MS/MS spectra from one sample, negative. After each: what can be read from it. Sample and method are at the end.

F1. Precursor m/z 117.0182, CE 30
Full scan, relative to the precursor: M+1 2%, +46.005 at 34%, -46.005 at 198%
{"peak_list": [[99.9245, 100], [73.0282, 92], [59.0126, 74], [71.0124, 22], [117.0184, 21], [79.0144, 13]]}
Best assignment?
Ion formula C4H5O4-; adduct and structure open. RT 298 s.
Annotated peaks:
- 117.0184 C4H5O4- precursor
- 73.0282 C3H5O2-
- 71.0124 C3H3O2-
- 59.0126 C2H3O2-

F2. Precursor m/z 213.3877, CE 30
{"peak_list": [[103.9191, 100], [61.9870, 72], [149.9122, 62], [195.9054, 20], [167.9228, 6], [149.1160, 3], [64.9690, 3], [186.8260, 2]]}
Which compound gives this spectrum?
Reads as inorganic or metal-containing ion. RT 156 s.

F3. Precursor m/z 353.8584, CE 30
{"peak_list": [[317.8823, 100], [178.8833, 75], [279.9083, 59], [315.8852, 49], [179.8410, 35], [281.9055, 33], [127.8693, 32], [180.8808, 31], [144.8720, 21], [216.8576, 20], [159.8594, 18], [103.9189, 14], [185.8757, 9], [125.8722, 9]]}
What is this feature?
Reads as inorganic or metal-containing ion. RT 320 s.

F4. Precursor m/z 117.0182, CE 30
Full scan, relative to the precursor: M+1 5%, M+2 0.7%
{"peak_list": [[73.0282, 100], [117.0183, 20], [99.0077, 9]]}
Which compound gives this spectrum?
Ion formula C4H5O4-; adduct and structure open. RT 236 s.
Annotated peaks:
- 117.0183 C4H5O4- precursor
- 99.0077 C4H3O3-
- 73.0282 C3H5O2-

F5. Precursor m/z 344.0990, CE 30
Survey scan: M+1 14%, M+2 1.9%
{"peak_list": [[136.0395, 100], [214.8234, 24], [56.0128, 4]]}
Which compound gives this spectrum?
Best ion formula, uncertain: C14H18NO9-. This scan alone may not settle the call. RT 215 s.
Annotated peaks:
- 136.0395 C7H6NO2-
Possible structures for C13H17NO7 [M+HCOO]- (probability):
- NC(=O)c1ccc(OC2OC(CO)C(O)C(O)C2O)cc1, p=14%
- anthraniloyl-O-glucose, Nc1ccccc1C(=O)OC1OC(CO)C(O)C(O)C1O, p=6%
- NC(=O)c1cccc(OC2OC(CO)C(O)C(O)C2O)c1, p=5%
- none of these, p=75%

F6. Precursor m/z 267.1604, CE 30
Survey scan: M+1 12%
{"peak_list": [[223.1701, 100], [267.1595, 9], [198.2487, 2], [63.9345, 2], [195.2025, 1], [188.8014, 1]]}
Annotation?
Losses from the precursor: CO2 to 223.1701. Candidate ion formulas, none certain: C15H23O4- 0.77. If right, neutral C15H24O4, [M-H]-. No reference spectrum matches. RT 68 s.

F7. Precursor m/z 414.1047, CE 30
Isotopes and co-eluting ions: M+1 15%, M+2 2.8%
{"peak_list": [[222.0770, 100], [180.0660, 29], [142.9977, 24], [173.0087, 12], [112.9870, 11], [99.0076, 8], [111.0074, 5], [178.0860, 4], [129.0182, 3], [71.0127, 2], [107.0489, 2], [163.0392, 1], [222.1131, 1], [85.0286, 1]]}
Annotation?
Candidate ion formulas, none certain: C17H20NO11- 0.69; C14H24NO11S- 0.09. If right, neutral C17H21NO11, [M-H]-. Assuming C17H20NO11-: main product ions: 222.0770 C11H12NO4-, 180.0660 C9H10NO3-, 173.0087 C6H5O6-, 142.9977 C5H3O5-, 112.9870 C4HO4-, 111.0074 C5H3O3-, 99.0076 C4H3O3-. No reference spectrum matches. RT 284 s.

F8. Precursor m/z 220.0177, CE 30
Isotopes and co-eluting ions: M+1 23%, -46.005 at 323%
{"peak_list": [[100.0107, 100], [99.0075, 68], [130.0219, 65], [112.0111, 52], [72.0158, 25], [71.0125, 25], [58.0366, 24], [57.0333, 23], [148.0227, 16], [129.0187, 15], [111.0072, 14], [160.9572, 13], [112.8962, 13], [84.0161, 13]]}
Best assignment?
Ion formula C7H7O8-; adduct and structure open. What was isolated is the M+1 isotope of that ion. RT 298 s.

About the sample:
Sample origin: Arabidopsis thaliana
Instrument: Thermo Q Exactive HF hybrid Orbitrap
Preparation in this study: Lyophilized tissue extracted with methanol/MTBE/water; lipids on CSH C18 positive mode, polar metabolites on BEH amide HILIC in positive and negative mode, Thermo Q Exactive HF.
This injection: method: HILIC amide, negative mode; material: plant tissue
Study: Arabidopsis Nit1 knockout metabolomics
Repository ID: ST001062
